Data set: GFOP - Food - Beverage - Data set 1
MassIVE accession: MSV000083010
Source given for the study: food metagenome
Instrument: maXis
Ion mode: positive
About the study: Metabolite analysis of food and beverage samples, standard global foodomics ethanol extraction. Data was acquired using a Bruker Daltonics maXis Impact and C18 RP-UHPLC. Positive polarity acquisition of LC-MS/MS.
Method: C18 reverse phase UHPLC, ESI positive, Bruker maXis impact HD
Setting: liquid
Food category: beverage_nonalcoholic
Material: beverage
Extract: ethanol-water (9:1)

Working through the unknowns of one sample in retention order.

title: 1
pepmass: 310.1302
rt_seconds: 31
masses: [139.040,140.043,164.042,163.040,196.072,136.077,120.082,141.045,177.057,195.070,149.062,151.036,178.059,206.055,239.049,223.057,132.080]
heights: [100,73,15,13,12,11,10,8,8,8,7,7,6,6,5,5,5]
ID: Likely formula C15H19NO6 ([M+H]+, ion C15H20NO6+). Class: Carboxylic acids and derivatives. This scan alone may not settle the call. Confidence 0.81.
Possible structures for C15H19NO6 [M+H]+ (probability): CC(CCC(=O)NC(Cc1ccc(O)cc1)C(=O)O)C(=O)O (in silico) 6%; O=C(O)CCCCC(=O)NC(Cc1ccc(O)cc1)C(=O)O (in silico) 6%; other 88%
Fragment ions: 163.040 C9H7O3+; 139.040 C7H7O3+; 136.077 C8H10NO+; 120.082 C8H10N+

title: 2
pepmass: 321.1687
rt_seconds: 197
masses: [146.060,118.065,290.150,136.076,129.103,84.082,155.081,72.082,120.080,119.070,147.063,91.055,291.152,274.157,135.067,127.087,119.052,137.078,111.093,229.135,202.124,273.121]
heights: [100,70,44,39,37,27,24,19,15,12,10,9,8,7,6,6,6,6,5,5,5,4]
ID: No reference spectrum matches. No formula scored well. Fragments with one fitting formula: 129.103 C6H13N2O+, 127.087 C6H11N2O+, 118.065 C8H8N+.

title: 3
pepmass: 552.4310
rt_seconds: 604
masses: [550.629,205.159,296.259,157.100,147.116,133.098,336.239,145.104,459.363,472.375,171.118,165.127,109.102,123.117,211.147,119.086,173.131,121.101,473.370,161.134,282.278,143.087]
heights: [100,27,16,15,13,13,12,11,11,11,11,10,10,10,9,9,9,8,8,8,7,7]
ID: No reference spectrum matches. No formula scored well. Fragments with one fitting formula: 171.118 C13H15+, 161.134 C12H17+, 143.087 C11H11+, 123.117 C9H15+, 121.101 C9H13+, 119.086 C9H11+, 109.102 C8H13+.

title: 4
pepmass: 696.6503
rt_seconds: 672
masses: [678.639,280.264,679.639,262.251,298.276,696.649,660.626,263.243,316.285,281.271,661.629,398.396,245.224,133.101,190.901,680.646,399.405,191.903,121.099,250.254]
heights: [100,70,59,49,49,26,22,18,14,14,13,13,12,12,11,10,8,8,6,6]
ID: Likely formula C43H85NO5 ([M+H]+, ion C43H86NO5+). Class: Sphingolipids. This scan alone may not settle the call. Confidence 0.90.
Fragment ions: 696.649 precursor; 678.639 C43H84NO4+ (loss of H2O); 316.285 C18H38NO3+; 298.276 C18H36NO2+; 280.264 C18H34NO+; 250.254 C17H32N+; 133.101 C10H13+

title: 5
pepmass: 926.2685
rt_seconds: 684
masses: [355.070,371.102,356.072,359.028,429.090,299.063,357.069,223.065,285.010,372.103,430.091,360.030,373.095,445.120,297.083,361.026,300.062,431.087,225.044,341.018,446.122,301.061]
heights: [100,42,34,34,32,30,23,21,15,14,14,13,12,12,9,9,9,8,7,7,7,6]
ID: Reads as siloxane background ion. Confidence 0.95.

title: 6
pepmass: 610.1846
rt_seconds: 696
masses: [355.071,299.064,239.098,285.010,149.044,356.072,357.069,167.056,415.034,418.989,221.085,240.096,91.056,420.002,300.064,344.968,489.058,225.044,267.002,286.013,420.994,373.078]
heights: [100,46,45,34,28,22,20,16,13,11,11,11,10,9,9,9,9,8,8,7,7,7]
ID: Reads as siloxane background ion. Confidence 0.95.
